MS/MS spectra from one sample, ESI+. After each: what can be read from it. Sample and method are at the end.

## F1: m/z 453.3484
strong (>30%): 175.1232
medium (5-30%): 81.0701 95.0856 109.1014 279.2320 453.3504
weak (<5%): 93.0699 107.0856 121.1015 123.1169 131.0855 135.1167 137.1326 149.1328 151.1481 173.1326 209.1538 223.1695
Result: Tentative composition C29H45N2O2+. RT = 992 s.
Peak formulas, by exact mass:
81.0701 C6H9+
95.0856 C7H11+
109.1014 C8H13+
175.1232 C11H15N2+
279.2320 C18H31O2+
453.3504 C29H45N2O2+ (precursor)

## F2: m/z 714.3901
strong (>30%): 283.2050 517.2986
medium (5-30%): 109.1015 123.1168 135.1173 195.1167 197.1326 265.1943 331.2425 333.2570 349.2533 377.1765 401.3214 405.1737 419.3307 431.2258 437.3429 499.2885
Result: Low-mass fragments fit 135.1173 C10H15+, 123.1168 C9H15+, 109.1015 C8H13+. RT = 966 s

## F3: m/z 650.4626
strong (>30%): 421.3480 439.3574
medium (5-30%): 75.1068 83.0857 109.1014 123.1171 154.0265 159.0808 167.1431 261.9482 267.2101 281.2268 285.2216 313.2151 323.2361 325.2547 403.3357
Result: Low-mass fragments fit 167.1431 C11H19O+, 123.1171 C9H15+, 109.1014 C8H13+, 83.0857 C6H11+. RT = 1001 s

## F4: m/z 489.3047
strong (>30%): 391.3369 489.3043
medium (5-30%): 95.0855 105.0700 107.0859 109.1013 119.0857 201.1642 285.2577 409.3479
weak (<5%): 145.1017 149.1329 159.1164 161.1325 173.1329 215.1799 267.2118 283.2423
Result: Precursor loses SO3 to 409.3479. Low-mass fragments fit 173.1329 C13H17+, 161.1325 C12H17+, 159.1164 C12H15+, 149.1329 C11H17+, 145.1017 C11H13+, 119.0857 C9H11+, 109.1013 C8H13+, 107.0859 C8H11+, 105.0700 C8H9+, 95.0855 C7H11+. Candidate ion formulas, none certain: C29H45O4S+ (100% of fragment height). RT = 986 s

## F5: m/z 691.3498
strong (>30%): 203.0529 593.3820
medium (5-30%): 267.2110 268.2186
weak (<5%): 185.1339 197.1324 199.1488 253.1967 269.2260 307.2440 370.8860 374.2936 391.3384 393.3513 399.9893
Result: Tentative composition C35H56NaO10S+. Another ion of the same compound would help confirm this. RT = 987 s.
Peak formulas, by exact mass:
253.1967 C14H30NaS+
393.3513 C29H45+
593.3820 C35H54NaO6+ loss of H2O4S

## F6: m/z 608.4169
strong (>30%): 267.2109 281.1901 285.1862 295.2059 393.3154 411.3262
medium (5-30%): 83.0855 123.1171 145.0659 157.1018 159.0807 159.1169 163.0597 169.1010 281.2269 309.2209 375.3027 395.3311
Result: Tentative composition C34H58NO8+. RT = 901 s.
Peak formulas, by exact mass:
83.0855 C6H11+
123.1171 C9H15+
157.1018 C12H13+
159.0807 C11H11O+
159.1169 C12H15+
163.0597 C6H11O5+
169.1010 C13H13+
267.2109 C20H27+
281.1901 C20H25O+
281.2269 C21H29+
285.1862 C19H25O2+
295.2059 C21H27O+
309.2209 C22H29O+
395.3311 C28H43O+
411.3262 C28H43O2+

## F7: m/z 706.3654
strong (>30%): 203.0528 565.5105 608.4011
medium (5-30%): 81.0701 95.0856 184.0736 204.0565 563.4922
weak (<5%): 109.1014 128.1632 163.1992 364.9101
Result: Low-mass fragments fit 95.0856 C7H11+, 81.0701 C6H9+. RT = 1023 s

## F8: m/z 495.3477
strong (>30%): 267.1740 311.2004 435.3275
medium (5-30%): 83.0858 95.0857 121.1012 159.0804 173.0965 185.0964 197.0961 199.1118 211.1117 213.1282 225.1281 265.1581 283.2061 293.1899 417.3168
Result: Tentative composition C32H47O4+. RT = 972 s.
Peak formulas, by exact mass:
83.0858 C6H11+
95.0857 C7H11+
121.1012 C9H13+
159.0804 C11H11O+
173.0965 C12H13O+
185.0964 C13H13O+
197.0961 C14H13O+
199.1118 C14H15O+
211.1117 C15H15O+
213.1282 C15H17O+
225.1281 C16H17O+
265.1581 C19H21O+
267.1740 C19H23O+
283.2061 C20H27O+
293.1899 C21H25O+
311.2004 C21H27O2+
417.3168 C30H41O+ loss of C2H6O3
435.3275 C30H43O2+ loss of C2H4O2

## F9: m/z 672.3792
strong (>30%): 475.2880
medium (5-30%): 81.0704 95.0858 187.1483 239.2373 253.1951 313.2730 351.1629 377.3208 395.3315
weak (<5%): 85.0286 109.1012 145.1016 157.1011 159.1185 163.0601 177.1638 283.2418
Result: Tentative composition C34H58NO10S+. RT = 964 s.
Peak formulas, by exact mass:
81.0704 C6H9+
95.0858 C7H11+
187.1483 C14H19+
239.2373 C16H31O+
253.1951 C19H25+
313.2730 C19H37O3+
351.1629 C19H27O4S+
377.3208 C28H41+
395.3315 C28H43O+
475.2880 C28H43O4S+

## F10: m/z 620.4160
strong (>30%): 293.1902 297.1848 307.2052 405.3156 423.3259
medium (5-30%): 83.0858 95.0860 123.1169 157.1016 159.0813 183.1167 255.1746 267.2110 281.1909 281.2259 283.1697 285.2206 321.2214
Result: Ion C35H58NO8+, likely [M+NH4]+ of C35H54O8; structure open. RT = 1003 s.
Peak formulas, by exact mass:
83.0858 C6H11+
95.0860 C7H11+
123.1169 C9H15+
157.1016 C12H13+
159.0813 C11H11O+
183.1167 C14H15+
255.1746 C18H23O+
267.2110 C20H27+
281.1909 C20H25O+
281.2259 C21H29+
283.1697 C19H23O2+
285.2206 C20H29O+
293.1902 C21H25O+
297.1848 C20H25O2+
307.2052 C22H27O+
321.2214 C23H29O+
423.3259 C29H43O2+

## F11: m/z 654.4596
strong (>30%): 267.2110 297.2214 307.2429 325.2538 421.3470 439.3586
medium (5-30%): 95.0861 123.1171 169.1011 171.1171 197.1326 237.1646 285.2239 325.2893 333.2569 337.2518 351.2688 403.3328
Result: Low-mass fragments fit 171.1171 C13H15+, 169.1011 C13H13+, 123.1171 C9H15+, 95.0861 C7H11+. RT = 971 s

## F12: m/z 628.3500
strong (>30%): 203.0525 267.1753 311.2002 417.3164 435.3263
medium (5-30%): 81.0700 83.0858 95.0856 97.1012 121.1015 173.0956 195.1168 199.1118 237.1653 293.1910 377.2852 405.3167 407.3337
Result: Low-mass fragments fit 121.1015 C9H13+, 97.1012 C7H13+, 95.0856 C7H11+, 83.0858 C6H11+, 81.0700 C6H9+. RT = 973 s

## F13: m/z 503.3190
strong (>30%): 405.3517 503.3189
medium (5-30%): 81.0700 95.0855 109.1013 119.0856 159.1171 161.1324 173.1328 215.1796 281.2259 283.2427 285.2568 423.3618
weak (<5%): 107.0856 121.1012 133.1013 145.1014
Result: Precursor loses SO3 to 423.3618. Low-mass fragments fit 173.1328 C13H17+, 161.1324 C12H17+, 159.1171 C12H15+, 145.1014 C11H13+, 133.1013 C10H13+, 121.1012 C9H13+, 119.0856 C9H11+, 109.1013 C8H13+, 107.0856 C8H11+, 95.0855 C7H11+, 81.0700 C6H9+. Candidate ion formulas, none certain: C30H47O4S+ (96% of fragment height). RT = 1019 s

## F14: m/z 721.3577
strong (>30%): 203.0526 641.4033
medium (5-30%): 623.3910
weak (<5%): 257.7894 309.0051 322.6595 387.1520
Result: Tentative composition C36H58NaO11S+. Another ion of the same compound would help confirm this. RT = 1000 s.
Peak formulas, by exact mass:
623.3910 C36H56NaO7+ loss of H2O4S
641.4033 C36H58NaO8+ loss of SO3

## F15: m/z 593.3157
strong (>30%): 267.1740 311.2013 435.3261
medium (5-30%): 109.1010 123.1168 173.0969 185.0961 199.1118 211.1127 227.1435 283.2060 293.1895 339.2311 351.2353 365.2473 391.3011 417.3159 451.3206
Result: Candidate ion formulas, none certain: C32H51O6P2+ (96% of fragment height); C33H45N4O4S+ (100% of fragment height). Under C32H51O6P2+: fragments: 451.3206 C30H43O3+, 435.3261 C30H43O2+, 417.3159 C30H41O+, 391.3011 C28H39O+, 365.2473 C25H33O2+, 311.2013 C21H27O2+, 293.1895 C21H25O+, 283.2060 C20H27O+, 267.1740 C19H23O+, 227.1435 C16H19O+, 211.1127 C15H15O+, 199.1118 C14H15O+, 185.0961 C13H13O+, 173.0969 C12H13O+, 123.1168 C9H15+, 109.1010 C8H13+. RT = 972 s

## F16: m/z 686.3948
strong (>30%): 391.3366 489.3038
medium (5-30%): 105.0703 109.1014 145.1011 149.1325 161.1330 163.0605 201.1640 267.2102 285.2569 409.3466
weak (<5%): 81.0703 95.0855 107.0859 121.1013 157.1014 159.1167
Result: Ion C35H60NO10S+, likely [M+NH4]+ of C35H56O10S; structure open. RT = 990 s.
Peak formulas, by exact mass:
81.0703 C6H9+
95.0855 C7H11+
105.0703 C8H9+
107.0859 C8H11+
109.1014 C8H13+
121.1013 C9H13+
145.1011 C11H13+
149.1325 C11H17+
157.1014 C12H13+
159.1167 C12H15+
161.1330 C12H17+
163.0605 C6H11O5+
201.1640 C15H21+
267.2102 C20H27+
285.2569 C21H33+
391.3366 C29H43+
409.3466 C29H45O+
489.3038 C29H45O4S+

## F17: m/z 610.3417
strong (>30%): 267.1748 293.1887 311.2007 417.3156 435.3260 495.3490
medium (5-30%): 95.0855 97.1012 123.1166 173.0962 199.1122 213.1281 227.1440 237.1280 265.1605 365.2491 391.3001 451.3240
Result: Low-mass fragments fit 123.1166 C9H15+, 97.1012 C7H13+, 95.0855 C7H11+. RT = 974 s

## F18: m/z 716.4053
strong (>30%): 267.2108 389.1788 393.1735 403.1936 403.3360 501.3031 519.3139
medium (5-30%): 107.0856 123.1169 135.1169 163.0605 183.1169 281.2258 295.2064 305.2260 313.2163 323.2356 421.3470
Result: Low-mass fragments fit 163.0605 C6H11O5+, 135.1169 C10H15+, 123.1169 C9H15+, 107.0856 C8H11+. Commonly read as 163.0605 (hexose oxonium), though other structures fit. RT = 941 s

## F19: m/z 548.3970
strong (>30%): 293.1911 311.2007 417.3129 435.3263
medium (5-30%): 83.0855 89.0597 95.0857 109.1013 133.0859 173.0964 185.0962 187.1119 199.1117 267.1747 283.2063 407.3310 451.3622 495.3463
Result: Low-mass fragments fit 133.0859 C6H13O3+, 109.1013 C8H13+, 95.0857 C7H11+, 89.0597 C4H9O2+, 83.0855 C6H11+. RT = 1022 s

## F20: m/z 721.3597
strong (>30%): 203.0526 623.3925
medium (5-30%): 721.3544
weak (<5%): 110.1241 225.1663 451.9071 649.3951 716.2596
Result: Candidate ion formulas, none certain: C36H58NaO11S+ (76% of fragment height). RT = 939 s

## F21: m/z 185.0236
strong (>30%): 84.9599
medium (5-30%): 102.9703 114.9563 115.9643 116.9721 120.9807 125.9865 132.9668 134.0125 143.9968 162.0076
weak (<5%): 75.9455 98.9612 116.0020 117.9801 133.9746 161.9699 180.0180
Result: Likely calcium adduct ion: CaC5H9N2O3+. RT = 909 s

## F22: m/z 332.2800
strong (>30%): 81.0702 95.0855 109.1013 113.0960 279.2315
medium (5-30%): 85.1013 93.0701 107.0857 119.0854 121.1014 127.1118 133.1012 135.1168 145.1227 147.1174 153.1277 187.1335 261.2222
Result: Ion C18H38NO4+, likely [M+NH4]+ of C18H34O4; structure open. RT = 934 s.
Peak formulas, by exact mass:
81.0702 C6H9+
85.1013 C6H13+
93.0701 C7H9+
95.0855 C7H11+
107.0857 C8H11+
109.1013 C8H13+
113.0960 C7H13O+
119.0854 C9H11+
121.1014 C9H13+
127.1118 C8H15O+
133.1012 C10H13+
135.1168 C10H15+
145.1227 C8H17O2+
147.1174 C11H15+
153.1277 C10H17O+
187.1335 C10H19O3+
261.2222 C18H29O+ loss of H9NO3
279.2315 C18H31O2+ loss of 2 H2O + NH3

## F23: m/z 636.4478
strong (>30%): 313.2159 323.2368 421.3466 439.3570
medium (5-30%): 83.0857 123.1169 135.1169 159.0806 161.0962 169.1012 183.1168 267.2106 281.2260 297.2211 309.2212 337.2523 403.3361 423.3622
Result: Ion C36H62NO8+, likely [M+NH4]+ of C36H58O8; structure open. RT = 1000 s.
Peak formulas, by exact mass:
83.0857 C6H11+
123.1169 C9H15+
135.1169 C10H15+
159.0806 C11H11O+
161.0962 C11H13O+
169.1012 C13H13+
183.1168 C14H15+
267.2106 C20H27+
281.2260 C21H29+
297.2211 C21H29O+
309.2212 C22H29O+
313.2159 C21H29O2+
323.2368 C23H31O+
337.2523 C24H33O+
423.3622 C30H47O+
439.3570 C30H47O2+

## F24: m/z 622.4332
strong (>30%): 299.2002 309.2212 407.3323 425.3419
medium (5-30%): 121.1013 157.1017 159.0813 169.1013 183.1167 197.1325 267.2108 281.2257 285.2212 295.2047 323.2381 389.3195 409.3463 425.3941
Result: Tentative composition C35H60NO8+. RT = 953 s.
Peak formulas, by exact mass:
121.1013 C9H13+
157.1017 C12H13+
159.0813 C11H11O+
169.1013 C13H13+
183.1167 C14H15+
197.1325 C15H17+
267.2108 C20H27+
281.2257 C21H29+
285.2212 C20H29O+
299.2002 C20H27O2+
309.2212 C22H29O+
323.2381 C23H31O+
409.3463 C29H45O+
425.3419 C29H45O2+

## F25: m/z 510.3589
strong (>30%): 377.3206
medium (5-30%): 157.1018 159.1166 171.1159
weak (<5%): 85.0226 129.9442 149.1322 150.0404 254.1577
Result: Tentative composition C32H48NO4+. RT = 1010 s.
Peak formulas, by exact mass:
157.1018 C12H13+
159.1166 C12H15+
377.3206 C28H41+

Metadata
Organism or sample type: Fusarium culmorum
Instrument: Q-Exactive
Preparation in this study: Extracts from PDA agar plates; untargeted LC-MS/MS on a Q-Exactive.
Treatment: monoculture
Medium: PDA agar
Data set: Fusarium - Serratia Interaction
Repository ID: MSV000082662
